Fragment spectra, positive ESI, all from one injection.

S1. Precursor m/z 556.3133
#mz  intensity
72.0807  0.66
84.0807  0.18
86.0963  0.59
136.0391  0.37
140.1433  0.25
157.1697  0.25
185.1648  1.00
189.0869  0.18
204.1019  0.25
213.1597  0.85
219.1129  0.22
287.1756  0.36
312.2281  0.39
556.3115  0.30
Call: Fragments: 213.1597 C11H21N2O2+, 185.1648 C10H21N2O+, 72.0807 C4H10N+. Likely formula C29H41N5O6 ([M+H]+, ion C29H42N5O6+). Retention time: 5.8 min.

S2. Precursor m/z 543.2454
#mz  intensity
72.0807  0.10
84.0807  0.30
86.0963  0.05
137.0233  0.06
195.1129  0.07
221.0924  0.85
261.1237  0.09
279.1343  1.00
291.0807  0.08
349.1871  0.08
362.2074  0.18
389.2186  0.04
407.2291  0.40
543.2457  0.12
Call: Main product ions: 279.1343 C14H19N2O4+, 221.0924 C11H13N2O3+. Likely formula C27H34N4O8 ([M+H]+, ion C27H35N4O8+). Retention time: 5.8 min.

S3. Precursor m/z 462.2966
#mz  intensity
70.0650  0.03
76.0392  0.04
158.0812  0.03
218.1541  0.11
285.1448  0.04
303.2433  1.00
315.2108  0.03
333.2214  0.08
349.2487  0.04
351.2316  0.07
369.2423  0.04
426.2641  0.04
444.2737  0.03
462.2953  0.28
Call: Fragment formulas: 351.2316 C24H31O2+, 333.2214 C24H29O+, 303.2433 C19H31N2O+, 218.1541 C14H20NO+. Ion formula probably C25H40N3O5+. Retention time: 5.9 min.

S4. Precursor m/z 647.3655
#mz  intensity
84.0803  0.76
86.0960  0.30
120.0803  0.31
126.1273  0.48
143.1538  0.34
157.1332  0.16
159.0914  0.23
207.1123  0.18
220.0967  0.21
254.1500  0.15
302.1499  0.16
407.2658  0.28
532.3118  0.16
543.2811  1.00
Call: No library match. Formula: undetermined. Small ions: 143.1538 C8H19N2+, 126.1273 C8H16N+, 84.0803 C5H10N+. Often a marker: 84.0803 (lysine or pipecolate immonium); isomers are possible. Retention time: 5.9 min.

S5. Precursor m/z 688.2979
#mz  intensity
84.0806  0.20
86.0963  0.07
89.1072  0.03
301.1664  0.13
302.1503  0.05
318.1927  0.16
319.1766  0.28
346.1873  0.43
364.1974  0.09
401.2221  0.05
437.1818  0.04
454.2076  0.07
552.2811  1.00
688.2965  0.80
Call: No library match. Formula: undetermined. Small ions: 86.0963 C5H12N+, 84.0806 C5H10N+. Often a marker: 84.0806 (lysine or pipecolate immonium); isomers are possible. Retention time: 5.9 min.

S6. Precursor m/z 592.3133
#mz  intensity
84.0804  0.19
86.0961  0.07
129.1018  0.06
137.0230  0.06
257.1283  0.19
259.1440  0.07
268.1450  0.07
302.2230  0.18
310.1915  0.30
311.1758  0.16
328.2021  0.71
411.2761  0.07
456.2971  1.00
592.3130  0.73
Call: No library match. Formula: undetermined. Small ions: 86.0961 C5H12N+, 84.0804 C5H10N+. Often a marker: 84.0804 (lysine or pipecolate immonium); isomers are possible. Retention time: 5.9 min.

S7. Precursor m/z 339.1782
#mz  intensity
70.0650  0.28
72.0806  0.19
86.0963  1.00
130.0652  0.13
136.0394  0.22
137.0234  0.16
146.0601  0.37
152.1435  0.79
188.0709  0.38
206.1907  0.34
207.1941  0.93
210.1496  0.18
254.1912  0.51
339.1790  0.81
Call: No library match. Formula: undetermined. Small ions: 152.1435 C10H18N+, 86.0963 C5H12N+, 70.0650 C4H8N+. Often a marker: 86.0963 (leucine or isoleucine immonium), 70.0650 (proline immonium); isomers are possible. Retention time: 5.9 min.

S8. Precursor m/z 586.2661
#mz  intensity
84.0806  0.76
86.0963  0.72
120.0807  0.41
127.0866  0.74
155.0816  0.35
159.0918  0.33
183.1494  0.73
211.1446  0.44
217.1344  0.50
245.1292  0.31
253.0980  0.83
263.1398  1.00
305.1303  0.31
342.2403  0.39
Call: Ion formula probably C32H36N5O6+. This scan alone may not settle the call. Retention time: 5.9 min.

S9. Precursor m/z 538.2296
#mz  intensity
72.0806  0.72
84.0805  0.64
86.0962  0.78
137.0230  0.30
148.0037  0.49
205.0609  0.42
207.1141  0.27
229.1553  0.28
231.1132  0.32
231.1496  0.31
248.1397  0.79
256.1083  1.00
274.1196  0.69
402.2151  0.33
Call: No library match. Formula: undetermined. Small ions: 86.0962 C5H12N+, 84.0805 C5H10N+, 72.0806 C4H10N+. Often a marker: 86.0962 (leucine or isoleucine immonium), 84.0805 (lysine or pipecolate immonium); isomers are possible. Retention time: 5.9 min.

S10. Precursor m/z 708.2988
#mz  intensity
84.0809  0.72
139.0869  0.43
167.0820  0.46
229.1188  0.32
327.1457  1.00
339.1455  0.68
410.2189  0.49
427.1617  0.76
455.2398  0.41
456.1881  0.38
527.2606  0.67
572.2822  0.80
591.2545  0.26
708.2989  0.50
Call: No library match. Candidate ion formulas, none certain: C33H46N3O14+ 0.19. Small ions: 167.0820 C8H11N2O2+, 139.0869 C7H11N2O+, 84.0809 C5H10N+. Often a marker: 84.0809 (lysine or pipecolate immonium); isomers are possible. Retention time: 5.9 min.

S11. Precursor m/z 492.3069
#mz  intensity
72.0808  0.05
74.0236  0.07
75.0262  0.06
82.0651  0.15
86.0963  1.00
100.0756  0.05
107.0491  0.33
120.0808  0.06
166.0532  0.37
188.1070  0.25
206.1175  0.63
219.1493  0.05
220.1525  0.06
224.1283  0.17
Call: Fragments: 206.1175 C12H16NO2+, 86.0963 C5H12N+. Ion formula probably C26H42N3O6+. Retention time: 5.9 min.

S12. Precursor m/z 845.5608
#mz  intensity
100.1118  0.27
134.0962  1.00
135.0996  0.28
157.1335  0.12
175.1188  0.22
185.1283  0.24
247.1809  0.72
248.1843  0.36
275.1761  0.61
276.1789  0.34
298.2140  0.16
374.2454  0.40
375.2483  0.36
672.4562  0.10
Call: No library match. Formula: undetermined. Small ions: 157.1335 C8H17N2O+, 134.0962 C9H12N+, 100.1118 C6H14N+. Retention time: 5.9 min.

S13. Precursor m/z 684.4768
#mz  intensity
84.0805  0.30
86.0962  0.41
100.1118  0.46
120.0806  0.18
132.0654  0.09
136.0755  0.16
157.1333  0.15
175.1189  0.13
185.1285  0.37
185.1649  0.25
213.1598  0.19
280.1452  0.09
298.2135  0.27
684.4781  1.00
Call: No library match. Formula: undetermined. Small ions: 100.1118 C6H14N+, 86.0962 C5H12N+, 84.0805 C5H10N+. Often a marker: 86.0962 (leucine or isoleucine immonium), 84.0805 (lysine or pipecolate immonium); isomers are possible. Retention time: 5.9 min.

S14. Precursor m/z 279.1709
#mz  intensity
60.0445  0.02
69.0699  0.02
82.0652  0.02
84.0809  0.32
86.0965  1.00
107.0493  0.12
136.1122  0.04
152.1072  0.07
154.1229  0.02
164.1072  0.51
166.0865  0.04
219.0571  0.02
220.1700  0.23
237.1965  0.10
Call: Assigned ions: 220.1700 C14H22NO+, 164.1072 C10H14NO+, 86.0965 C5H12N+, 84.0809 C5H10N+. Likely formula C15H22N2O3 ([M+H]+, ion C15H23N2O3+). Retention time: 5.9 min.
Structure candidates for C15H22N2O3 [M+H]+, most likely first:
H-Leu-Phe-OH, CC(C)CC(N)C(=O)NC(Cc1ccccc1)C(=O)O (13%)
tolycaine, CCN(CC)CC(=O)Nc1c(C)cccc1C(=O)OC (4%)
none of these (83%)

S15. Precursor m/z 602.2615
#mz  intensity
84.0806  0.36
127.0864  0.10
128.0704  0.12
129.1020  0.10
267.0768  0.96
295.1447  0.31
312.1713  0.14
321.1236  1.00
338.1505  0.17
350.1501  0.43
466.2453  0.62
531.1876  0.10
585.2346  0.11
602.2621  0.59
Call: Peaks explained: 466.2453 C25H32N5O4+, 350.1501 C20H20N3O3+, 321.1236 C19H17N2O3+, 295.1447 C18H19N2O2+, 267.0768 C15H11N2O3+, 84.0806 C5H10N+. Likely formula C32H35N5O7 ([M+H]+, ion C32H36N5O7+). Retention time: 5.9 min.

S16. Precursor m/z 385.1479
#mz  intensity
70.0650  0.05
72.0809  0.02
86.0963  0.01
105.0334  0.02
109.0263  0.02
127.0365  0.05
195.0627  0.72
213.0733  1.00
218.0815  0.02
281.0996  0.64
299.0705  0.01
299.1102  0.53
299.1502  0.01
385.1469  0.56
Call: Peaks explained: 281.0996 C12H18NaO6+, 213.0733 C8H14NaO5+, 195.0627 C8H12NaO4+. [M+Na]+ of C16H26O9, probably CC(O)CC(=O)OC(C)CC(=O)OC(C)CC(=O)OC(C)CC(=O)O. Retention time: 5.9 min.
Structure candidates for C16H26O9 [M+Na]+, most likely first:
CC(O)CC(=O)OC(C)CC(=O)OC(C)CC(=O)OC(C)CC(=O)O (78%)
none of these (22%)

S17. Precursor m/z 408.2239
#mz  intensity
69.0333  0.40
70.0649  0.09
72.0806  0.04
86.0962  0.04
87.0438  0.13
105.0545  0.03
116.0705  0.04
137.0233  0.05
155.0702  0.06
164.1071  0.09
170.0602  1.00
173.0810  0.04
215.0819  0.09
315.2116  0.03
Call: Ion formula C18H34NO9+; adduct and structure open. This scan alone may not settle the call. Retention time: 5.9 min.

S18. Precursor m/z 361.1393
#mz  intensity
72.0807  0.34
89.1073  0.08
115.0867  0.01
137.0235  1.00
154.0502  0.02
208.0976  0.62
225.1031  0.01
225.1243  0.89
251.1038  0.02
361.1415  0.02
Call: Ion formula probably C18H21N2O6+. This scan alone may not settle the call. Retention time: 5.9 min.

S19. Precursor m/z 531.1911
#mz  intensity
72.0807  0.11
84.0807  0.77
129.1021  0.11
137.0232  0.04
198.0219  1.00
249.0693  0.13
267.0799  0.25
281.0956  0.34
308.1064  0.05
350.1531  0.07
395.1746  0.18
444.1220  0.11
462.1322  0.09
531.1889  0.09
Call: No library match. Candidate ion formulas, none certain: C25H31N4O7S+ 0.24. Small ions: 129.1021 C6H13N2O+, 84.0807 C5H10N+, 72.0807 C4H10N+. Often a marker: 84.0807 (lysine or pipecolate immonium); isomers are possible. Retention time: 5.9 min.

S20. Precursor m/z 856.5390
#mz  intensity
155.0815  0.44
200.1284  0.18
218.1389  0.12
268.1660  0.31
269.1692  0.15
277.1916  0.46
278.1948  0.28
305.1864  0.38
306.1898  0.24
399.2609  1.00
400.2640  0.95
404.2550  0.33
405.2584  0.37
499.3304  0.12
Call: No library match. Formula: undetermined. Small ions: 155.0815 C7H11N2O2+. Retention time: 5.9 min.

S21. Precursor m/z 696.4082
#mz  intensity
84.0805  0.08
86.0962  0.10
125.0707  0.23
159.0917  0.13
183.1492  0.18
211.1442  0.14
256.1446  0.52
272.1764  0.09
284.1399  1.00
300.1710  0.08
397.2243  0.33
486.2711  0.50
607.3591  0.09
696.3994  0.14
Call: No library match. Candidate ion formulas, none certain: C35H58N3O11+ 0.09. Small ions: 159.0917 C10H11N2+, 125.0707 C6H9N2O+, 86.0962 C5H12N+. Retention time: 5.9 min.

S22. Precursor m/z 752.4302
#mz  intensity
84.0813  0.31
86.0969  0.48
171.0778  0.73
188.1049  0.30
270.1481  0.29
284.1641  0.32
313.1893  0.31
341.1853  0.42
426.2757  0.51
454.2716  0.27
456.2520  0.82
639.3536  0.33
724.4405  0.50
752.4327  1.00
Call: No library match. Formula: undetermined. Small ions: 86.0969 C5H12N+, 84.0813 C5H10N+. Often a marker: 86.0969 (leucine or isoleucine immonium), 84.0813 (lysine or pipecolate immonium); isomers are possible. Retention time: 5.9 min.

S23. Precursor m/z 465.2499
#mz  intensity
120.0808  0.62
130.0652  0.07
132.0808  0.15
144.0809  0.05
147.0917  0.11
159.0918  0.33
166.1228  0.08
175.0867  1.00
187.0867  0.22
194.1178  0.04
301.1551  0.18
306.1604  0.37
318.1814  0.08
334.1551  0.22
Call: Assigned ions: 334.1551 C20H20N3O2+, 306.1604 C19H20N3O+, 187.0867 C11H11N2O+, 175.0867 C10H11N2O+, 159.0918 C10H11N2+, 120.0808 C8H10N+. Tentatively CCC(C)C(NC(=O)C(Cc1c[nH]c2ccccc12)NC(=O)C(N)Cc1ccccc1)C(=O)O or a related isomer (C26H32N4O4, [M+H]+). Retention time: 6.0 min.
Structure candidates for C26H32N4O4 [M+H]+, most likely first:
CCC(C)C(NC(=O)C(Cc1c[nH]c2ccccc12)NC(=O)C(N)Cc1ccccc1)C(=O)O (8%)
CC(C)CC(NC(=O)C(Cc1c[nH]c2ccccc12)NC(=O)C(N)Cc1ccccc1)C(=O)O (4%)
none of these (88%)

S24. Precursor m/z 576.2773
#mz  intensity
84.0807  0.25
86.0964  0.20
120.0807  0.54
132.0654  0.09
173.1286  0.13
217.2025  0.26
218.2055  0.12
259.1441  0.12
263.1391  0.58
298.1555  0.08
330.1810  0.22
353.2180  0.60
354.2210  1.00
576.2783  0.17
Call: Likely formula C28H43NO10 ([M+Na]+, ion C28H43NNaO10+). This scan alone may not settle the call. Retention time: 6.0 min.

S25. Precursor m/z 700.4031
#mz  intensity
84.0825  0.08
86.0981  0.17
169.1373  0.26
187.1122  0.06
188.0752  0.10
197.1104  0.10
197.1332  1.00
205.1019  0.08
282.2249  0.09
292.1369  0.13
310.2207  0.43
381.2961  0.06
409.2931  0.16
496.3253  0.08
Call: Main product ions: 310.2207 C10H28N7O4+, 197.1332 C15H17+. Ion formula probably C35H54N7O8+. Retention time: 6.0 min.

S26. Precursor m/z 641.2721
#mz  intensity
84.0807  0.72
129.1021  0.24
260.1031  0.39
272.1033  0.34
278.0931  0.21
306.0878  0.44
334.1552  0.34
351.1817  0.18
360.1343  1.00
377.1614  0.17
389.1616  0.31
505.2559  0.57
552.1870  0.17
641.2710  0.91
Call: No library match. Candidate ion formulas, none certain: C34H37N6O7+ 0.27. Small ions: 129.1021 C6H13N2O+, 84.0807 C5H10N+. Often a marker: 84.0807 (lysine or pipecolate immonium); isomers are possible. Retention time: 6.0 min.

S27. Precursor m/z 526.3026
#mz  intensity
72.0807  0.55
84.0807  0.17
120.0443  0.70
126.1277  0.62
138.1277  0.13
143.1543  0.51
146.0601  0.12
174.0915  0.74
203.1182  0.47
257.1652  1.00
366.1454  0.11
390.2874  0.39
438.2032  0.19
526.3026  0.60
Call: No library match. Candidate ion formulas, none certain: C28H40N5O5+ 0.21. Small ions: 143.1543 C8H19N2+, 126.1277 C8H16N+, 72.0807 C4H10N+. Retention time: 6.0 min.

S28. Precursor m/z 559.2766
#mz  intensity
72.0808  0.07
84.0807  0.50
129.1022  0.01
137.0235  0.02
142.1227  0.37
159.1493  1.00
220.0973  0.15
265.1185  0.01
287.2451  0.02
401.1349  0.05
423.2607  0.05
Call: Ion formula probably C28H39N4O8+. Another ion of the same compound would help confirm this. Retention time: 6.0 min.

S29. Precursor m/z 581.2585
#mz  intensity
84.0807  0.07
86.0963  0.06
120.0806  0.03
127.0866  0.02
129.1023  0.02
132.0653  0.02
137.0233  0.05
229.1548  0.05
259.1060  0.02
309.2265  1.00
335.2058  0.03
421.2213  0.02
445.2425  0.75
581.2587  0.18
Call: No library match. Formula: undetermined. Small ions: 86.0963 C5H12N+, 84.0807 C5H10N+. Retention time: 6.0 min.

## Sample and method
Organism: Burkholderia
Mass spectrometer: Orbitrap ID-X
Run details: method: Orbitrap ID-X LC-MS/MS; extract: butanol; medium: 2S4G
Project: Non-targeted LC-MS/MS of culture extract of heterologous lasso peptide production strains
